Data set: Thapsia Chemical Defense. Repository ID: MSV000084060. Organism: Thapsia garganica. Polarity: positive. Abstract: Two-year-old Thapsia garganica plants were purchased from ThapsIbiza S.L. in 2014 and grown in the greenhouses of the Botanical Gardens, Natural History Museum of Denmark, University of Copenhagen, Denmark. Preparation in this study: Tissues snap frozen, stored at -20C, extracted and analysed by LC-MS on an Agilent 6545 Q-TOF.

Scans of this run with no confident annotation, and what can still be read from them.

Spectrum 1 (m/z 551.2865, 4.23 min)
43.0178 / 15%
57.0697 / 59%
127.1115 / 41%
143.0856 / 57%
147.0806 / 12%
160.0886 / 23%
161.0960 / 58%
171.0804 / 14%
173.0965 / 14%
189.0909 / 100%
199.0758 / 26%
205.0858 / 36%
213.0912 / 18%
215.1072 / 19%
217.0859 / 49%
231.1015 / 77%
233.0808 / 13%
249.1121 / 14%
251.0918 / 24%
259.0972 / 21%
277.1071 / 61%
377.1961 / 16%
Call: C29H43O10+; most likely C29H42O10 as [M+H]+. No structure assigned. Confidence 0.81.
Assigned peaks: 43.0178 C2H3O+ | 57.0697 C4H9+ | 127.1115 C8H15O+ | 143.0856 C11H11+ | 147.0806 C10H11O+ | 160.0886 C11H12O+• | 161.0960 C11H13O+ | 171.0804 C12H11O+ | 173.0965 C12H13O+ | 189.0909 C12H13O2+ | 199.0758 C13H11O2+ | 205.0858 C12H13O3+ | 213.0912 C14H13O2+ | 215.1072 C14H15O2+ | 217.0859 C13H13O3+ | 231.1015 C14H15O3+ | 233.0808 C13H13O4+ | 249.1121 C14H17O4+ | 251.0918 C13H15O5+ | 259.0972 C15H15O4+ | 277.1071 C15H17O5+ | 377.1961 C21H29O6+ (C8H14O4 lost)
Structure candidates for C29H44O11 [M+H-H2O]+, most likely first: CCCCCCCC(=O)OC1C(O)C(C)=C2C1C(C)(OC(C)=O)CC(OC(=O)CCC)C1(O)C2OC(=O)C1(C)O: 0.11 | not listed: 0.89

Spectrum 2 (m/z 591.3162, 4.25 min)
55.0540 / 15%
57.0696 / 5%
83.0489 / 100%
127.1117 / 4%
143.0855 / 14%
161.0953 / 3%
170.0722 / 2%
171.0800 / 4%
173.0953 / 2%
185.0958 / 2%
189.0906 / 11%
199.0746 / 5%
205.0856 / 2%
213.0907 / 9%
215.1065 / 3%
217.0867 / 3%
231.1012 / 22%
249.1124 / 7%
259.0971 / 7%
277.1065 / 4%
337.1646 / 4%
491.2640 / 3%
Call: Ion formula probably C32H47O10+. Confidence 0.89.
Assigned peaks: 55.0540 C4H7+ | 57.0696 C4H9+ | 83.0489 C5H7O+ | 127.1117 C8H15O+ | 143.0855 C11H11+ | 171.0800 C12H11O+ | 189.0906 C12H13O2+ | 199.0746 C13H11O2+ | 213.0907 C14H13O2+ | 231.1012 C14H15O3+ | 249.1124 C14H17O4+ | 259.0971 C15H15O4+ | 277.1065 C15H17O5+

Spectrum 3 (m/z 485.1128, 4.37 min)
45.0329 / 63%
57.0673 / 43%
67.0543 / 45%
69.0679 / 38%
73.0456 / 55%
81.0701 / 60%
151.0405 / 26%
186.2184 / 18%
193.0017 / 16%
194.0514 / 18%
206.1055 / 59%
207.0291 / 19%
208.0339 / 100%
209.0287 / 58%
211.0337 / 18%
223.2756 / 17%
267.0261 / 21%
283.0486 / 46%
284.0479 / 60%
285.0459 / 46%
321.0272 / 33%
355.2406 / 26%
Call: Ion formula probably C23H21F3N2NaO3S+. Another ion of the same compound would help confirm this. Confidence 0.74.
Assigned peaks: 45.0329 C2H5O+ | 67.0543 C5H7+ | 73.0456 C4H6F+ | 81.0701 C6H9+ | 208.0339 C9H6F3NNa+ | 209.0287 C8H5F3N2Na+

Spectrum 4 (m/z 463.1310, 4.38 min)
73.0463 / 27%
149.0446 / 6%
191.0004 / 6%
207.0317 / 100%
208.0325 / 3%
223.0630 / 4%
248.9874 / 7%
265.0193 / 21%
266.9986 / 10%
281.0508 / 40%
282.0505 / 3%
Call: Reads as siloxane background ion. Confidence 0.95.

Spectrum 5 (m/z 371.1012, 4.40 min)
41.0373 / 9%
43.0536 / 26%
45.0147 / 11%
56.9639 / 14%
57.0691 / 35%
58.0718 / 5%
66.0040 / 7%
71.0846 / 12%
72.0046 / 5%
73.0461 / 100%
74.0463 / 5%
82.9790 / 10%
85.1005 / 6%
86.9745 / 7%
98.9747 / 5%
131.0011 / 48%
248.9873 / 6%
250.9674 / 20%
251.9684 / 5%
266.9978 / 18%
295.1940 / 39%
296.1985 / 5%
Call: Reads as metal adduct ion. Confidence 0.90.

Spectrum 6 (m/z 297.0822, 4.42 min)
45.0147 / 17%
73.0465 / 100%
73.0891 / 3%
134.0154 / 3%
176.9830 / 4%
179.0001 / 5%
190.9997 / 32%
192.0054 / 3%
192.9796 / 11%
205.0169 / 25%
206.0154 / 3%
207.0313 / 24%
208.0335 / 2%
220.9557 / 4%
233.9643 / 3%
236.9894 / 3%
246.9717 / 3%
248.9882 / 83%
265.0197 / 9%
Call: Reads as siloxane background ion. Confidence 0.95.

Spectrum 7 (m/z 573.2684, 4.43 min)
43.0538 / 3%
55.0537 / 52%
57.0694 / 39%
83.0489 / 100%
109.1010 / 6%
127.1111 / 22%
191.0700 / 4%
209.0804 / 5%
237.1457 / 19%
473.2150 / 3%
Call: Likely Neohelmanthicin B, CC=C(C)C(=O)OC(c1cc(OC)c2c(c1)OCO2)C(C)OC(=O)C(C)(O)C(C)OC(=O)CCCCCCC (C29H42O10, [M+Na]+). Confidence 0.77.
Assigned peaks: 55.0537 C4H7+ | 57.0694 C4H9+ | 83.0489 C5H7O+ | 109.1010 C8H13+ | 127.1111 C8H15O+ | 209.0804 C11H13O4+ | 237.1457 C12H22NaO3+
Structure candidates for C29H42O10 [M+Na]+, most likely first: Neohelmanthicin B, CC=C(C)C(=O)OC(c1cc(OC)c2c(c1)OCO2)C(C)OC(=O)C(C)(O)C(C)OC(=O)CCCCCCC: 0.77 | not listed: 0.23

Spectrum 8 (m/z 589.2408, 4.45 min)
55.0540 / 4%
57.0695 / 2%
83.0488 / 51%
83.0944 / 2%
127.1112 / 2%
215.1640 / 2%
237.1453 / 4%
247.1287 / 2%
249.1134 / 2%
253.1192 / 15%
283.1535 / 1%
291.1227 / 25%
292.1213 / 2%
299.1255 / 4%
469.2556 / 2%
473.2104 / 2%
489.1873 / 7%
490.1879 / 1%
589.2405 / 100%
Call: [M+K]+ of C29H42O10; best candidate, uncertain: Neohelmanthicin B, CC=C(C)C(=O)OC(c1cc(OC)c2c(c1)OCO2)C(C)OC(=O)C(C)(O)C(C)OC(=O)CCCCCCC. Confidence 0.55.
Assigned peaks: 55.0540 C4H7+ | 83.0488 C5H7O+ | 253.1192 C12H22KO3+ | 291.1227 C16H19O5+ | 489.1873 C24H34KO8+ (C5H8O2 lost) | 589.2405 precursor
Structure candidates for C29H42O10 [M+K]+, most likely first: Neohelmanthicin B, CC=C(C)C(=O)OC(c1cc(OC)c2c(c1)OCO2)C(C)OC(=O)C(C)(O)C(C)OC(=O)CCCCCCC: 0.55 | not listed: 0.45

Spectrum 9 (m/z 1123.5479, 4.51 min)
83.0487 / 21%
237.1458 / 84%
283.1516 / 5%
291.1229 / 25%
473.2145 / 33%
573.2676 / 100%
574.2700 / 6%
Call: Ion formula probably C58H84NaO20+. Class: Benzodioxoles. Confidence 0.89.
Assigned peaks: 83.0487 C5H7O+ | 237.1458 C12H22NaO3+ | 291.1229 C16H19O5+

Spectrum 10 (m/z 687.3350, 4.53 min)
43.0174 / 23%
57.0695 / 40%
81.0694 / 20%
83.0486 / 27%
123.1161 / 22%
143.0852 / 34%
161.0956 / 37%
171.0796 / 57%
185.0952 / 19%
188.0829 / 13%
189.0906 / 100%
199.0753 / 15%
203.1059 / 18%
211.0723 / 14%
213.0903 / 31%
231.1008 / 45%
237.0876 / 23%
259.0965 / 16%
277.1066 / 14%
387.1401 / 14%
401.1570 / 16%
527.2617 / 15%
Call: Ion formula probably C35H52NaO12+. This scan alone may not settle the call. Confidence 0.80.
Assigned peaks: 43.0174 C2H3O+ | 57.0695 C4H9+ | 81.0694 C6H9+ | 83.0486 C5H7O+ | 123.1161 C9H15+ | 143.0852 C11H11+ | 161.0956 C11H13O+ | 171.0796 C12H11O+ | 185.0952 C13H13O+ | 188.0829 C12H12O2+• | 189.0906 C12H13O2+ | 199.0753 C13H11O2+ | 203.1059 C13H15O2+ | 211.0723 C12H12NaO2+ | 213.0903 C14H13O2+ | 231.1008 C14H15O3+ | 237.0876 C14H14NaO2+ | 259.0965 C15H15O4+ | 277.1066 C15H17O5+

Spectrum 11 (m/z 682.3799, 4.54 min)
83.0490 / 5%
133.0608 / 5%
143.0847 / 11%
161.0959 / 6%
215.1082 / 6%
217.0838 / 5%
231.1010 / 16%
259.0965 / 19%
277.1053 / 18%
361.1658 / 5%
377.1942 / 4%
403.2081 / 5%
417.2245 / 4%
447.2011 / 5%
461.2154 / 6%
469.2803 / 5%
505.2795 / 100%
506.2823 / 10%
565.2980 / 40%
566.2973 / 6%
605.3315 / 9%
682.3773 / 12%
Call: [M+NH4]+ of C35H52O12; a weak lead is CC=C(C)C(=O)OC1C(C)=C2C(C1OC(=O)CCCCCCC)C(C)(OC(C)=O)CC(OC(=O)C(C)CC)C1(O)C2OC(=O)C1(C)O or something close to it. Class: Carboxylic acids and derivatives. Confidence 0.51.
Assigned peaks: 83.0490 C5H7O+ | 143.0847 C11H11+ | 161.0959 C11H13O+ | 217.0838 C13H13O3+ | 231.1010 C14H15O3+ | 259.0965 C15H15O4+ | 277.1053 C15H17O5+ | 377.1942 C21H29O6+ | 403.2081 C23H31O6+ | 417.2245 C24H33O6+ | 447.2011 C24H31O8+ | 461.2154 C25H33O8+ | 469.2803 C25H41O8+ | 505.2795 C28H41O8+ (C7H15NO4 lost) | 565.2980 C30H45O10+ (C5H11NO2 lost) | 566.2973 C29H44NO10+ (C6H12O2 lost) | 605.3315 C33H49O10+ (C2H7NO2 lost) | 682.3773 precursor
Structure candidates for C35H52O12 [M+NH4]+, most likely first: CC=C(C)C(=O)OC1C(C)=C2C(C1OC(=O)CCCCCCC)C(C)(OC(C)=O)CC(OC(=O)C(C)CC)C1(O)C2OC(=O)C1(C)O: 0.13 | CC=C(C)C(=O)OC1C(C)=C2C(C1OC(=O)CCCC(C)CC)C(C)(OC(C)=O)CC(OC(=O)C(C)CC)C1(O)C2OC(=O)C1(C)O: 0.05 | not listed: 0.82

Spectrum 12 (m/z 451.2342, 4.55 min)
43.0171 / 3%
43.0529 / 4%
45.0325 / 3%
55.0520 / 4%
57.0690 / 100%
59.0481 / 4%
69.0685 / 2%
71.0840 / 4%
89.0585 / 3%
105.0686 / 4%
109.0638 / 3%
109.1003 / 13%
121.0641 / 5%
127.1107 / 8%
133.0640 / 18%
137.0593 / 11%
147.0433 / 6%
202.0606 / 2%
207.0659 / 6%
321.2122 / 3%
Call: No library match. Formula candidates: C24H35O8+ 0.35. Small ions: 109.1003 C8H13+, 57.0690 C4H9+.

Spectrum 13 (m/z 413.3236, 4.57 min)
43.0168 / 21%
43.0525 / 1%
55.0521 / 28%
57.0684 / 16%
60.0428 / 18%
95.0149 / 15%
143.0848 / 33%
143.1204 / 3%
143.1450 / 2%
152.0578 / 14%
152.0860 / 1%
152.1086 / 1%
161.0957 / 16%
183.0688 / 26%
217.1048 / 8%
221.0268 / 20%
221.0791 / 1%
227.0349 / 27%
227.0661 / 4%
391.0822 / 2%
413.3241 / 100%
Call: Ion formula probably C22H46NaO5+. This scan alone may not settle the call.

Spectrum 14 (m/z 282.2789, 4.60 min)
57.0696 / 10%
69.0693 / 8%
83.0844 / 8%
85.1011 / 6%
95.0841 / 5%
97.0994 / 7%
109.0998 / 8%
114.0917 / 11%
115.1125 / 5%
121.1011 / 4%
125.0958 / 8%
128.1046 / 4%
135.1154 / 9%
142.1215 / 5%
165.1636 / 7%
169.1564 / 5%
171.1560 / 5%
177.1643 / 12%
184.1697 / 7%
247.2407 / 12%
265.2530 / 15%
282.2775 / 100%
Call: Tentatively the lipid FA 18:1 amide (C18H35NO, [M+H]+). Confidence 0.54.
Assigned peaks: 57.0696 C4H9+ | 69.0693 C5H9+ | 83.0844 C6H11+ (C12H25NO lost) | 85.1011 C6H13+ (C12H23NO lost) | 95.0841 C7H11+ (C11H25NO lost) | 109.0998 C8H13+ (C10H23NO lost) | 114.0917 C6H12NO+ (C12H24 lost) | 115.1125 C7H15O+ (C11H21N lost) | 121.1011 C9H13+ (C9H23NO lost) | 125.0958 C8H13O+ (C10H23N lost) | 135.1154 C10H15+ (C8H21NO lost) | 142.1215 C8H16NO+ (C10H20 lost) | 165.1636 C12H21+ (C6H15NO lost) | 184.1697 C11H22NO+ (C7H14 lost) | 247.2407 C18H31+ (H2O + NH3 lost) | 265.2530 C18H33O+ (NH3 lost) | 282.2775 precursor

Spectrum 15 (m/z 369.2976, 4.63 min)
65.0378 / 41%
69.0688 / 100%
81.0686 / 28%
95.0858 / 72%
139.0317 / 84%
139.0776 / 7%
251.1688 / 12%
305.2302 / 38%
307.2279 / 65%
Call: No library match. Formula: undetermined. Small ions: 95.0858 C7H11+, 69.0688 C5H9+.

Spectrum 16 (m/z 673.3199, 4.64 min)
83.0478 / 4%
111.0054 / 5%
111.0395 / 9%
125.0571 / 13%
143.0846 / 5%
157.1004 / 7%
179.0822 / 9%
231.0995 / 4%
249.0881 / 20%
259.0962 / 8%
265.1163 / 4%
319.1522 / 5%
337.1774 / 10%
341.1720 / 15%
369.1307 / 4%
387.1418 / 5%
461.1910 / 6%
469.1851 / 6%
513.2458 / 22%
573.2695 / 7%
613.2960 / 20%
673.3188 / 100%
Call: Ion formula probably C34H50NaO12+. Confidence 0.57.
Assigned peaks: 83.0478 C5H7O+ | 111.0054 C3H4NaO3+ | 125.0571 C5H10NaO2+ | 143.0846 C11H11+ | 157.1004 C12H13+ | 249.0881 C15H14NaO2+ | 259.0962 C15H15O4+ | 469.1851 C24H30NaO8+ | 613.2960 C32H46NaO10+ (C2H4O2 lost) | 673.3188 precursor

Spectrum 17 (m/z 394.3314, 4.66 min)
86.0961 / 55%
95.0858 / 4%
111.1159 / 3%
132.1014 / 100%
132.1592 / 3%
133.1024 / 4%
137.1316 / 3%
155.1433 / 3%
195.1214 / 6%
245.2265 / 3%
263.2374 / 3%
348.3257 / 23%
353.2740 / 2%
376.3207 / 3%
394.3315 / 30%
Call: Tentatively the lipid FA 18:2 amide of leucine (C24H43NO3, [M+H]+). Confidence 0.64.
Assigned peaks: 86.0961 C5H12N+ | 132.1014 C6H14NO2+ | 348.3257 C23H42NO+ (CH2O2 lost) | 394.3315 precursor

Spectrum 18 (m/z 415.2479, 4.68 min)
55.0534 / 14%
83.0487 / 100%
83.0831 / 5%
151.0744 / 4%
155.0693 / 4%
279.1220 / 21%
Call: C25H35O5+; most likely C25H34O5 as [M+H]+. No structure assigned. Confidence 0.75.
Assigned peaks: 55.0534 C4H7+ | 83.0487 C5H7O+ | 151.0744 C9H11O2+ | 155.0693 C8H11O3+ | 279.1220 C15H19O5+ (C10H16 lost)

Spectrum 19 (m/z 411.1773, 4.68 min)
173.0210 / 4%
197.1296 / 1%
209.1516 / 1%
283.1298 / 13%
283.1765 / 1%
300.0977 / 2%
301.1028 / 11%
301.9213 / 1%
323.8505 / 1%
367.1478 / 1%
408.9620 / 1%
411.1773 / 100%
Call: C22H28NaO6+; most likely C22H28O6 as [M+Na]+. No structure assigned. Confidence 0.74.
Assigned peaks: 173.0210 C8H6NaO3+ | 283.1298 C16H20NaO3+ (C6H8O3 lost) | 301.1028 C15H18NaO5+ (C7H10O lost) | 367.1478 C20H24NaO5+ (C2H4O lost) | 411.1773 precursor

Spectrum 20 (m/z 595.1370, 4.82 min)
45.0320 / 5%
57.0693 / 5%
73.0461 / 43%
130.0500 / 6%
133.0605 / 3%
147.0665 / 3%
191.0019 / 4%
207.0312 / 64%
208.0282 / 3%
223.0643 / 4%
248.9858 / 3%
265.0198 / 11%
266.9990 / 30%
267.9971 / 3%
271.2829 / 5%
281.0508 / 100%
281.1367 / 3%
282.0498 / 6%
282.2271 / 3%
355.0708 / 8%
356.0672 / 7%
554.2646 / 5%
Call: Reads as siloxane background ion. Confidence 0.95.

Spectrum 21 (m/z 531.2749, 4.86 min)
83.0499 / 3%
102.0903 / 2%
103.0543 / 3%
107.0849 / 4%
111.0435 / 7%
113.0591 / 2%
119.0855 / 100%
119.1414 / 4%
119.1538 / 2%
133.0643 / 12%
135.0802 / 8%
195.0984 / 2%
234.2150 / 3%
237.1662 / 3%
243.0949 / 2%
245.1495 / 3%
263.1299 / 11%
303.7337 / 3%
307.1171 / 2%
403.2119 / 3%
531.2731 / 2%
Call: Ion formula probably C33H39O6+. Another ion of the same compound would help confirm this. Confidence 0.81.
Assigned peaks: 111.0435 C6H7O2+ | 119.0855 C9H11+ | 133.0643 C9H9O+ | 135.0802 C9H11O+ | 531.2731 precursor

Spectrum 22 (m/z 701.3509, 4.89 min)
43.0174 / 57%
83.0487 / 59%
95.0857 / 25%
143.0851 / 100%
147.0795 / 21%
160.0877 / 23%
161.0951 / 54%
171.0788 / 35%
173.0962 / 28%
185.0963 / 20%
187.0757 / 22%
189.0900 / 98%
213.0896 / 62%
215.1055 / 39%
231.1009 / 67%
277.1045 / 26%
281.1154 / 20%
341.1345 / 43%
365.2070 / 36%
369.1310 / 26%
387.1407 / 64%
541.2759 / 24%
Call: Ion formula probably C36H54NaO12+. This scan alone may not settle the call. Confidence 0.82.
Assigned peaks: 43.0174 C2H3O+ | 83.0487 C5H7O+ | 95.0857 C7H11+ | 143.0851 C11H11+ | 147.0795 C10H11O+ | 160.0877 C11H12O+• | 161.0951 C11H13O+ | 171.0788 C12H11O+ | 173.0962 C12H13O+ | 185.0963 C13H13O+ | 187.0757 C12H11O2+ | 189.0900 C12H13O2+ | 213.0896 C14H13O2+ | 215.1055 C14H15O2+ | 231.1009 C14H15O3+ | 341.1345 C18H22NaO5+ | 365.2070 C22H30NaO3+
